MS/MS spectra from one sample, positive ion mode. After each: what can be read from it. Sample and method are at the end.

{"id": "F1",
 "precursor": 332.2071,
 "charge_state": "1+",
 "ions": [[53.9978, 5, "C2NO+"], [58.0125, 5], [74.0967, 11, "C4H12N+"], [113.0598, 100, "C6H9O2+"], [308.8701, 15], [332.2039, 8, "C16H30NO6+ precursor"]]}
Best ion formula, uncertain: C16H30NO6+. Confidence 0.55. RT = 8.9 min

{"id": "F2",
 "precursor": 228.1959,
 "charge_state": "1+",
 "ions": [[55.0548, 14, "C4H7+"], [55.9350, 12], [67.0546, 22, "C5H7+"], [69.0702, 14, "C5H9+"], [81.0701, 31, "C6H9+"], [83.0857, 31, "C6H11+"], [93.0700, 10, "C7H9+"], [95.0856, 72, "C7H11+"], [97.1013, 23, "C7H13+"], [105.9349, 18], [109.1013, 51, "C8H13+"], [111.0804, 9, "C7H11O+"], [119.0856, 15, "C9H11+"], [123.1169, 7, "C9H15+"], [123.9457, 7], [128.9508, 42], [133.1012, 20, "C10H13+ (loss of C3H13NO2)"], [135.9455, 14], [146.9614, 11], [147.1170, 11, "C11H15+ (loss of C2H11NO2)"], [151.1483, 7, "C11H19+ (loss of C2H7NO2)"], [163.9404, 100], [175.1483, 61, "C13H19+ (loss of 2 H2O + NH3)"], [181.9510, 27], [186.9563, 35], [193.1589, 30, "C13H21O+ (loss of H2O + NH3)"], [211.1693, 9, "C13H23O2+ (loss of NH3)"], [228.1962, 16, "C13H26NO2+ precursor"]]}
Ion formula C13H26NO2+; adduct and structure open. Confidence 1.00. RT = 8.8 min

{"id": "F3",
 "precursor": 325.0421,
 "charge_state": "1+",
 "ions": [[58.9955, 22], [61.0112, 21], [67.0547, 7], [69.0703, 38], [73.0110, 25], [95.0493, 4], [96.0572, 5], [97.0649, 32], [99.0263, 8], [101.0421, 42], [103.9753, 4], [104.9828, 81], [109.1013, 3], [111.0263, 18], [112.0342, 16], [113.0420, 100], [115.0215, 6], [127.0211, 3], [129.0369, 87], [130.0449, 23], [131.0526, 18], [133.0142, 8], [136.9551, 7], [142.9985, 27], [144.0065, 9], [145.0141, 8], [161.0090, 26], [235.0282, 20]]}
By mass alone: 97.0649 C6H9O+, 69.0703 C5H9+, 67.0547 C5H7+. Formula candidates: C12H13N4O3S2+, score 0.23. RT = 8.9 min

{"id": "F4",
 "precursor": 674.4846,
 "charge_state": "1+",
 "ions": [[81.0337, 6, "C5H5O+"], [81.0702, 6, "C6H9+"], [83.0858, 9, "C6H11+"], [95.0493, 6, "C6H7O+"], [97.1012, 6, "C7H13+"], [109.1013, 7, "C8H13+"], [111.0803, 5, "C7H11O+"], [121.1015, 4, "C9H13+"], [125.0961, 7, "C8H13O+"], [133.1017, 4, "C10H13+"], [139.1118, 15, "C9H15O+"], [153.0912, 4, "C9H13O2+"], [155.1069, 9, "C9H15O2+"], [157.1225, 52, "C9H17O2+"], [163.1117, 12, "C11H15O+"], [173.1174, 13, "C9H17O3+"], [175.1117, 7, "C12H15O+"], [177.1281, 5, "C12H17O+"], [189.1125, 9, "C9H17O4+"], [193.1224, 24, "C12H17O2+"], [195.1379, 8, "C12H19O2+"], [211.1330, 98, "C12H19O3+"], [211.1534, 4], [223.1339, 6, "C13H19O3+"], [229.1443, 7, "C12H21O4+"], [275.2015, 12, "C18H27O2+"], [293.2114, 100, "C18H29O3+"], [311.2221, 72, "C18H31O4+"]]}
Best ion formula, uncertain: C36H68NO10+. Another ion of the same compound would help confirm this. Confidence 0.87. RT = 8.7 min

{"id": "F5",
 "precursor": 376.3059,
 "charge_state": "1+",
 "ions": [[67.0545, 14, "C5H7+"], [74.0972, 6], [79.0543, 6, "C6H7+"], [81.0702, 14, "C6H9+"], [93.0701, 6, "C7H9+"], [95.0851, 6, "C7H11+"], [99.0802, 5, "C6H11O+"], [111.0802, 8, "C7H11O+"], [121.1011, 7, "C9H13+"], [133.1014, 9, "C10H13+"], [135.1164, 9, "C10H15+"], [149.1330, 30, "C11H17+"], [159.1164, 13, "C12H15+"], [177.1280, 12, "C12H17O+"], [195.1382, 100, "C12H19O2+"], [213.1488, 39], [259.2045, 6], [277.2168, 24, "C18H29O2+ (loss of C2H13NO3)"], [285.9902, 6], [295.2278, 9, "C18H31O3+ (loss of C2H11NO2)"]]}
Best ion formula, uncertain: C20H42NO5+. Confidence 0.89. RT = 8.6 min.
Structure candidates for C20H38O5 [M+NH4]+, most likely first: 11,13-dimethoxy-12-hydroxy-9-octadecenoic acid, CCCCCC(OC)C(O)C(C=CCCCCCCCC(=O)O)OC (0.06); 9,12-dimethoxy-13-hydroxy-10-octadecenoic acid, CCCCCC(O)C(C=CC(CCCCCCCC(=O)O)OC)OC (0.04); other (0.90)

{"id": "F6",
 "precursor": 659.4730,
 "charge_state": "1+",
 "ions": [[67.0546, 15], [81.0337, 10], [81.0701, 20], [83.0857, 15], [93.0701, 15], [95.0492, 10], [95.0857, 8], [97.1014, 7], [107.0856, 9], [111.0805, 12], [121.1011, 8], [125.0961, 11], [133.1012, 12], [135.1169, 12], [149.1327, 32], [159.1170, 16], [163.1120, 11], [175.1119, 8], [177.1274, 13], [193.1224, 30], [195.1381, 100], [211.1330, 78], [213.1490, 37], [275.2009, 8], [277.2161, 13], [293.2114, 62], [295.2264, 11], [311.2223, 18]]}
Formula candidates: C36H67O10+, score 0.83. The first would be C36H66O10 as [M+H]+. Under C36H67O10+: main product ions: 311.2223 C18H31O4+, 295.2264 C18H31O3+, 293.2114 C18H29O3+, 277.2161 C18H29O2+, 275.2009 C18H27O2+, 213.1490 C12H21O3+, 211.1330 C12H19O3+, 195.1381 C12H19O2+, 193.1224 C12H17O2+, 177.1274 C12H17O+, 175.1119 C12H15O+, 163.1120 C11H15O+, 159.1170 C12H15+, 149.1327 C11H17+, 135.1169 C10H15+, 133.1012 C10H13+, 125.0961 C8H13O+, 121.1011 C9H13+, 111.0805 C7H11O+, 107.0856 C8H11+, 97.1014 C7H13+, 95.0857 C7H11+, 95.0492 C6H7O+, 93.0701 C7H9+, 83.0857 C6H11+, 81.0701 C6H9+, 81.0337 C5H5O+, 67.0546 C5H7+. RT = 8.7 min

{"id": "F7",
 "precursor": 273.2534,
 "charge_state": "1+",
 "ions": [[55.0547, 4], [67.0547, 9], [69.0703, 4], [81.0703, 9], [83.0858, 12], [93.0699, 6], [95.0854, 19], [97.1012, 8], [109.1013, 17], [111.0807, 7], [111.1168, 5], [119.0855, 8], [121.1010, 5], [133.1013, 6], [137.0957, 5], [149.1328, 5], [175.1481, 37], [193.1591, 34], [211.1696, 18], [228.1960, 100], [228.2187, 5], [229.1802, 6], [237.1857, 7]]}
Mass differences fit C2H7N to 228.1960. By mass alone: 109.1013 C8H13+, 97.1012 C7H13+, 95.0854 C7H11+, 83.0858 C6H11+, 67.0547 C5H7+. Formula candidates: C15H33N2O2+, score 0.09. RT = 8.8 min

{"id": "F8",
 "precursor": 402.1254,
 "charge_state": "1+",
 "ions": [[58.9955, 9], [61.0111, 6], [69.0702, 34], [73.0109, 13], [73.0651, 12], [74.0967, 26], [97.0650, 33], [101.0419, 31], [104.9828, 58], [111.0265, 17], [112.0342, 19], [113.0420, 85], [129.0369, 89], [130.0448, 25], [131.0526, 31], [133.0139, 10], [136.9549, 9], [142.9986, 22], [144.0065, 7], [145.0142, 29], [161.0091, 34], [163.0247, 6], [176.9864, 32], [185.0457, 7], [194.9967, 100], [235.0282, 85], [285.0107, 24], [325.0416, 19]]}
By mass alone: 97.0650 C6H9O+, 74.0967 C4H12N+, 73.0651 C4H9O+, 69.0702 C5H9+. RT = 8.6 min

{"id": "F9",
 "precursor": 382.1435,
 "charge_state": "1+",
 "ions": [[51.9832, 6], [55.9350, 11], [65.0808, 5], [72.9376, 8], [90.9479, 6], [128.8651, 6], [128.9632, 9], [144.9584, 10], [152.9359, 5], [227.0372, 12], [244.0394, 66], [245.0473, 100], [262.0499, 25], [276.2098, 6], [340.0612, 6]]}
Reads as iron adduct ion (FeC18H30O5+). Confidence 0.52. RT = 8.8 min

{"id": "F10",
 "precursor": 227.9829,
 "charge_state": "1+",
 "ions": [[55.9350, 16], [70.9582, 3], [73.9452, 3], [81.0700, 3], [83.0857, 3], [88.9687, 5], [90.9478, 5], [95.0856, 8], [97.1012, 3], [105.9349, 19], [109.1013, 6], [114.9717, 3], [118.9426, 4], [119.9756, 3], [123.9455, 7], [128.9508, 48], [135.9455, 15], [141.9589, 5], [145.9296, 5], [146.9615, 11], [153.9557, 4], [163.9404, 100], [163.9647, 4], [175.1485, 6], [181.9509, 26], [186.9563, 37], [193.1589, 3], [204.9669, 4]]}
Likely inorganic or metal-containing ion. Confidence 0.80. RT = 8.9 min

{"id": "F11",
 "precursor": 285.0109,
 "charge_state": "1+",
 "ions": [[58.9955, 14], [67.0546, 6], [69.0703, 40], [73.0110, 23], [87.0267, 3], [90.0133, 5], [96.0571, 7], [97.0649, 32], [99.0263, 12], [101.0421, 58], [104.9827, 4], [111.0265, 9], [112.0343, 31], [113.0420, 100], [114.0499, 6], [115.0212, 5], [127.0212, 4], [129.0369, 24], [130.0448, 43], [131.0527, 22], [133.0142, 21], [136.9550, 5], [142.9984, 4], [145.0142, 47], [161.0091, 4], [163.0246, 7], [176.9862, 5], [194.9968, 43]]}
By mass alone: 69.0703 C5H9+, 67.0546 C5H7+. Formula candidates: C9H9N4O3S2+, score 0.11. RT = 8.8 min

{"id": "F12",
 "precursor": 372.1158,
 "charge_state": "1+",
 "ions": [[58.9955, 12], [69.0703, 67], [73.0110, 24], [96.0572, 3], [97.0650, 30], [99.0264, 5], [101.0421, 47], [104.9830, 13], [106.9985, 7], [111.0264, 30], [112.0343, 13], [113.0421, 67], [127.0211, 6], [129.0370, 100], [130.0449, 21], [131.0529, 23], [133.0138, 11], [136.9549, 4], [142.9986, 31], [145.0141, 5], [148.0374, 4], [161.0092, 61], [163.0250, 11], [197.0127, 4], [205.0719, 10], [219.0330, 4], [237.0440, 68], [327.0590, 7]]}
Best ion formula, uncertain: C20H19O7+. What was isolated is the M+1 isotope of that ion. RT = 8.9 min

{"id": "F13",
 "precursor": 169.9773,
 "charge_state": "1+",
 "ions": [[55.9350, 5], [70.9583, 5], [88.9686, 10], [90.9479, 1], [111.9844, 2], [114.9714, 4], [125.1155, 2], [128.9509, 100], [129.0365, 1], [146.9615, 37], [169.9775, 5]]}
Likely inorganic or metal-containing ion. Confidence 0.80. RT = 8.6 min

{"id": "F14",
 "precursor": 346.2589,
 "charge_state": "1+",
 "ions": [[55.0548, 6, "C4H7+"], [67.0546, 6, "C5H7+"], [71.0858, 8, "C5H11+"], [81.0337, 16, "C5H5O+"], [81.0701, 6, "C6H9+"], [83.0857, 19, "C6H11+"], [95.0492, 11, "C6H7O+"], [97.1013, 14, "C7H13+"], [99.0806, 6, "C6H11O+"], [107.0856, 7, "C8H11+"], [109.1013, 6, "C8H13+"], [111.0805, 7, "C7H11O+"], [125.0962, 19, "C8H13O+"], [147.1169, 5, "C11H15+"], [149.0962, 6, "C10H13O+"], [153.0911, 6, "C9H13O2+"], [157.1223, 7, "C9H17O2+"], [163.1119, 16, "C11H15O+"], [171.1017, 6, "C9H15O3+"], [175.1119, 11, "C12H15O+"], [189.1122, 13, "C9H17O4+"], [193.1224, 41], [195.1380, 7], [211.1330, 100], [223.1334, 7], [275.2010, 14, "C18H27O2+ (loss of H9NO3)"], [293.2113, 94, "C18H29O3+ (loss of 2 H2O + NH3)"], [311.2218, 23, "C18H31O4+ (loss of H2O + NH3)"]]}
Ion C18H36NO5+, likely [M+NH4]+ of C18H32O5; structure open. Confidence 0.97. RT = 8.7 min

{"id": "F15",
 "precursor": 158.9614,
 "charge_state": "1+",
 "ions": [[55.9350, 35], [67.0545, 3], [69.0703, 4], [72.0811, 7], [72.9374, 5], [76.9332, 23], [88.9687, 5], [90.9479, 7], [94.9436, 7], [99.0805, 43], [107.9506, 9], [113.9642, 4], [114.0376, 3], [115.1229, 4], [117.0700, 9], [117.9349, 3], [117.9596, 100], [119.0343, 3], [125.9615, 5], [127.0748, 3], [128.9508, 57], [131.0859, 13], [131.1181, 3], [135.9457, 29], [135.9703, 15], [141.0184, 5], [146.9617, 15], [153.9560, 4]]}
Likely inorganic or metal-containing ion. Confidence 0.80. RT = 8.8 min

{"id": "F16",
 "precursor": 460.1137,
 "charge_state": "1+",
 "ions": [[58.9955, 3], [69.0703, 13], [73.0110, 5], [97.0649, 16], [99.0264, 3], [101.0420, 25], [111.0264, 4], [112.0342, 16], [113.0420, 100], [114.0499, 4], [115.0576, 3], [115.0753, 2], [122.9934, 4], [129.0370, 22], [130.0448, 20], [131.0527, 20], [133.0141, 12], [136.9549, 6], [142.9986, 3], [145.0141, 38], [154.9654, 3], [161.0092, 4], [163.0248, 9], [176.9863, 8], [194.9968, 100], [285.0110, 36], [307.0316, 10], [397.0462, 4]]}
By mass alone: 97.0649 C6H9O+, 69.0703 C5H9+. RT = 8.7 min

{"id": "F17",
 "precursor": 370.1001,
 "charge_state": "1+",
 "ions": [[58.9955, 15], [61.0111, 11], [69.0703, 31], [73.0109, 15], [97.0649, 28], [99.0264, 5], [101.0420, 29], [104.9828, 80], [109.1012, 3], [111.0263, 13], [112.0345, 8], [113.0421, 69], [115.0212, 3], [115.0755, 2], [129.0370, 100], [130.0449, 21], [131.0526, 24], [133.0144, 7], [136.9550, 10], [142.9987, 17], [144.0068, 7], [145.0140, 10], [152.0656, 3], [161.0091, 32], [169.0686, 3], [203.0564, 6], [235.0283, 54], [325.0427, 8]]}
By mass alone: 97.0649 C6H9O+, 69.0703 C5H9+. RT = 8.9 min

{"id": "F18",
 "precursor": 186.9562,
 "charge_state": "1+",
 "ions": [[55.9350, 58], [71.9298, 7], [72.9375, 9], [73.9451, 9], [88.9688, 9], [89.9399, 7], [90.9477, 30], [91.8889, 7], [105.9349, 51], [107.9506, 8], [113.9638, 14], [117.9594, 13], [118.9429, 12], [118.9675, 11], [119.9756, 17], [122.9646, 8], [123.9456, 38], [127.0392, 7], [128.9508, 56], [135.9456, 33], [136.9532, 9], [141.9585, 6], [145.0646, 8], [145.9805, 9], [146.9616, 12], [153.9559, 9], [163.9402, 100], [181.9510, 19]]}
Likely inorganic or metal-containing ion. Confidence 0.80. RT = 8.6 min

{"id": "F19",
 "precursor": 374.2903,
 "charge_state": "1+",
 "ions": [[69.0704, 25, "C5H9+"], [74.0970, 16], [83.0859, 11, "C6H11+"], [95.0498, 10, "C6H7O+"], [97.0654, 13, "C6H9O+"], [99.0807, 8, "C6H11O+"], [101.0422, 11], [104.9826, 9, "C2HO5+"], [113.0224, 8], [113.0425, 16], [116.9828, 8, "C3HO5+"], [118.9988, 9], [129.0373, 14], [131.0331, 8, "C5H7O4+"], [133.1023, 8, "C10H13+"], [147.0304, 13], [157.1226, 8, "C9H17O2+"], [161.0093, 12], [162.0589, 13], [163.0047, 9], [163.1124, 10, "C11H15O+"], [179.0025, 12], [189.1125, 10, "C9H17O4+"], [193.1226, 31, "C12H17O2+"], [211.1329, 100], [275.2004, 9, "C18H27O2+ (loss of C2H13NO3)"], [293.2111, 81, "C18H29O3+ (loss of C2H11NO2)"], [311.2217, 24, "C18H31O4+ (loss of C2H9NO)"]]}
Ion C20H40NO5+, likely [M+NH4]+ of C20H36O5; structure open. Confidence 0.70. RT = 8.7 min

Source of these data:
Instrument: Q Exactive
Sample: method: reverse phase C18, positive ESI, Q Exactive; extract: methanol-water 4:1; material: Onions
Data set: Burger ingredients common human diet
